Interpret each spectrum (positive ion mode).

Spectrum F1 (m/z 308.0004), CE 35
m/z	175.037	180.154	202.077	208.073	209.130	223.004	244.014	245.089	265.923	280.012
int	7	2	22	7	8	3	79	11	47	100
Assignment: Reads as inorganic or metal-containing ion. This scan alone may not settle the call. tR 358 s.

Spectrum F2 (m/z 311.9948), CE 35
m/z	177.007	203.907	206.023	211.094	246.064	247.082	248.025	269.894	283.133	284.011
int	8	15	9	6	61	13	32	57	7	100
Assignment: Reads as inorganic or metal-containing ion. This scan alone may not settle the call. tR 367 s.

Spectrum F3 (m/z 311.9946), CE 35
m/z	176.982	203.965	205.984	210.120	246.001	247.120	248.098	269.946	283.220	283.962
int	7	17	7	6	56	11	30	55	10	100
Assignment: Reads as inorganic or metal-containing ion. This scan alone may not settle the call. tR 369 s.

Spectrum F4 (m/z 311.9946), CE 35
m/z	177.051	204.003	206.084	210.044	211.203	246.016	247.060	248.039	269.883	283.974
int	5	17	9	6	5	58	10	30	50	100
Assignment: Reads as inorganic or metal-containing ion. This scan alone may not settle the call. tR 356 s.

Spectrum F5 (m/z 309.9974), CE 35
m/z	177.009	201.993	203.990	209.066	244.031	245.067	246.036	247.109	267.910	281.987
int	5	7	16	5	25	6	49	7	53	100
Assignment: Reads as inorganic or metal-containing ion. This scan alone may not settle the call. tR 357 s.

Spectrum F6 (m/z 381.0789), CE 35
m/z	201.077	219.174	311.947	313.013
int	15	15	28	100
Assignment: Reads as inorganic or metal-containing ion. This scan alone may not settle the call. tR 386 s.

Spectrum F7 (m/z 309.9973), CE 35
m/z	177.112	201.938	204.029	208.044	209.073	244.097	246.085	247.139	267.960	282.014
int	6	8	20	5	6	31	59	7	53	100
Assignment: Reads as inorganic or metal-containing ion. This scan alone may not settle the call. tR 362 s.

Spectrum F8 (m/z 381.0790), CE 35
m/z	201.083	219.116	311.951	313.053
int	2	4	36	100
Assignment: Reads as inorganic or metal-containing ion. This scan alone may not settle the call. tR 404 s.

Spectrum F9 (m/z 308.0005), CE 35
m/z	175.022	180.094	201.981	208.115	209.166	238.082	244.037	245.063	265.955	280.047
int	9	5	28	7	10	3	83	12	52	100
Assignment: Reads as inorganic or metal-containing ion. This scan alone may not settle the call. tR 368 s.

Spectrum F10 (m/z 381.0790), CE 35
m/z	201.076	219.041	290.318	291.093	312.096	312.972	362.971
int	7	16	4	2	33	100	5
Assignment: Reads as inorganic or metal-containing ion. This scan alone may not settle the call. tR 383 s.

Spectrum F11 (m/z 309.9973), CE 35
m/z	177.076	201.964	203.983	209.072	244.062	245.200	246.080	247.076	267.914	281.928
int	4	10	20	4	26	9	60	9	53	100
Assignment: Reads as inorganic or metal-containing ion. This scan alone may not settle the call. tR 359 s.

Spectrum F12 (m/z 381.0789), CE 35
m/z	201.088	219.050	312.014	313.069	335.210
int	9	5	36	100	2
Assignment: Reads as inorganic or metal-containing ion. This scan alone may not settle the call. tR 400 s.

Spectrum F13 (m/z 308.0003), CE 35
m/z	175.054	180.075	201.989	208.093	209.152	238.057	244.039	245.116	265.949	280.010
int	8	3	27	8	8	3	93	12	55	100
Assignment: Reads as inorganic or metal-containing ion. This scan alone may not settle the call. tR 360 s.

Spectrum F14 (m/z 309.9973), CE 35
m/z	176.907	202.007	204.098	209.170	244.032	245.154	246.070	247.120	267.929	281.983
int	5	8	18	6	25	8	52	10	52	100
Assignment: Reads as inorganic or metal-containing ion. This scan alone may not settle the call. tR 360 s.

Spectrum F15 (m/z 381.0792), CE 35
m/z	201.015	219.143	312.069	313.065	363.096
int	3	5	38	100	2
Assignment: Reads as inorganic or metal-containing ion. This scan alone may not settle the call. tR 402 s.

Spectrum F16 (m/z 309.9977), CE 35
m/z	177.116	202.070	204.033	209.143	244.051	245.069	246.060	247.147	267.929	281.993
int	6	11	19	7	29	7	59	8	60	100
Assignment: Reads as inorganic or metal-containing ion. This scan alone may not settle the call. tR 367 s.

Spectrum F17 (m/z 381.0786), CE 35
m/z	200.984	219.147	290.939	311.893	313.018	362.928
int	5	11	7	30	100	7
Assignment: Reads as inorganic or metal-containing ion. This scan alone may not settle the call. tR 382 s.

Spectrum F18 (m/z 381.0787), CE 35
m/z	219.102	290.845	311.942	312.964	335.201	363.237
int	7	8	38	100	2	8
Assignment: Reads as inorganic or metal-containing ion. This scan alone may not settle the call. tR 380 s.

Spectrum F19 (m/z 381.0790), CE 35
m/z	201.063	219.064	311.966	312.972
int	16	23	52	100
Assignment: Reads as inorganic or metal-containing ion. This scan alone may not settle the call. tR 385 s.

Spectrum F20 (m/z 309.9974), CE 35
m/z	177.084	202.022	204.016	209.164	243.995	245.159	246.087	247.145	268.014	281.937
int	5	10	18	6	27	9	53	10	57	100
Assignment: Reads as inorganic or metal-containing ion. This scan alone may not settle the call. tR 368 s.

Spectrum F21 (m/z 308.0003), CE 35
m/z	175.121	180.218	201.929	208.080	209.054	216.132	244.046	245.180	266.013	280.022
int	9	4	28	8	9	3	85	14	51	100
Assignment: Reads as inorganic or metal-containing ion. This scan alone may not settle the call. tR 362 s.

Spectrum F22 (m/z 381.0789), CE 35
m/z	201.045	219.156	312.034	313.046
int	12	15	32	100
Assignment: Reads as inorganic or metal-containing ion. This scan alone may not settle the call. tR 388 s.

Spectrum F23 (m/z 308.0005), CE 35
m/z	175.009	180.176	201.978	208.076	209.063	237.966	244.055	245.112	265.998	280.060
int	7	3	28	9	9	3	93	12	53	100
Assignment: Reads as inorganic or metal-containing ion. This scan alone may not settle the call. tR 357 s.

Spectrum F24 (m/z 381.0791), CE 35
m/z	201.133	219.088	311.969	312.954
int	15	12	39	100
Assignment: Reads as inorganic or metal-containing ion. tR 395 s.

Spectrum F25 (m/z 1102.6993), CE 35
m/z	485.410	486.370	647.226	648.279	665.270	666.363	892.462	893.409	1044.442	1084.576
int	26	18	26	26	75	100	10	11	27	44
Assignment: [M+H]+ of C60H92N8O11; a weak lead is Aureobasidin A, CCC(C)C1NC(=O)C2CCCN2C(=O)C(Cc2ccccc2)N(C)C(=O)C(Cc2ccccc2)NC(=O)C(C(C)C)N(C)C(=O)C(C(C)CC)OC(=O)C(C(C)(C)O)N(C)C(=O)C(CC(C)C)NC(=O)C(C(C)C)N(C)C1=O or something close to it. The selected precursor is its M+1 isotope peak. tR 418 s.

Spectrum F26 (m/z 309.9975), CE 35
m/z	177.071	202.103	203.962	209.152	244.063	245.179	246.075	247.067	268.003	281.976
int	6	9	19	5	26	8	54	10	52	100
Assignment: Reads as inorganic or metal-containing ion. This scan alone may not settle the call. tR 355 s.

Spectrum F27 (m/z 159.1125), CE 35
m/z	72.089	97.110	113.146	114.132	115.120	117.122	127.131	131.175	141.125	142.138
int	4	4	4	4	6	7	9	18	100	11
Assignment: Composition C7H15N2O2+; not identified further. This scan alone may not settle the call. Some main peaks are unassigned, so the spectrum may be mixed. tR 425 s.

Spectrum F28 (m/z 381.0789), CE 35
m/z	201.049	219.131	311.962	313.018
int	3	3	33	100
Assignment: Reads as inorganic or metal-containing ion. This scan alone may not settle the call. tR 406 s.

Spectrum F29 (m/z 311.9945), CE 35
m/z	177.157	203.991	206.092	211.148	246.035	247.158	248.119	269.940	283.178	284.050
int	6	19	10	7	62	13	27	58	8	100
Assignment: Reads as inorganic or metal-containing ion. This scan alone may not settle the call. tR 366 s.

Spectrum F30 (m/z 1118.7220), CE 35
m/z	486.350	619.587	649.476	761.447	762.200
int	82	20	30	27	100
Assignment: Best ion formula, uncertain: C60H96N9O11+. This ion alone may not settle the call. tR 417 s.

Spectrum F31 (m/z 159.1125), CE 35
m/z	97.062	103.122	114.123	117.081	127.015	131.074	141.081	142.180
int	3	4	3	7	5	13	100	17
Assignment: Composition C7H15N2O2+; not identified further. This scan alone may not settle the call. Some main peaks are unassigned, so the spectrum may be mixed. tR 427 s.

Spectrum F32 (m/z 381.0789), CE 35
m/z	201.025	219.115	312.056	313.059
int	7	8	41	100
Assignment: Reads as inorganic or metal-containing ion. This scan alone may not settle the call. tR 399 s.

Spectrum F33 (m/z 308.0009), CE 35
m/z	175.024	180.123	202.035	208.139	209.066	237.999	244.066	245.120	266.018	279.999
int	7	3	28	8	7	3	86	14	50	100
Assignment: Reads as inorganic or metal-containing ion. This scan alone may not settle the call. tR 366 s.

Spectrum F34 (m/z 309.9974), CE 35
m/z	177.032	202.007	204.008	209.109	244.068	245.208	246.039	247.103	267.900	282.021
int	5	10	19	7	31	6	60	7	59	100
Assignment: Reads as inorganic or metal-containing ion. This scan alone may not settle the call. tR 365 s.

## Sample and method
Source given for the study: Brassica oleracea var. capitata
Mass spectrometer: LTQ-FT (Thermo Fisher Scientific)
Run details: tissue: leaf; organism: Brassica oleracea var. capitata; cultivar: K7-705
Data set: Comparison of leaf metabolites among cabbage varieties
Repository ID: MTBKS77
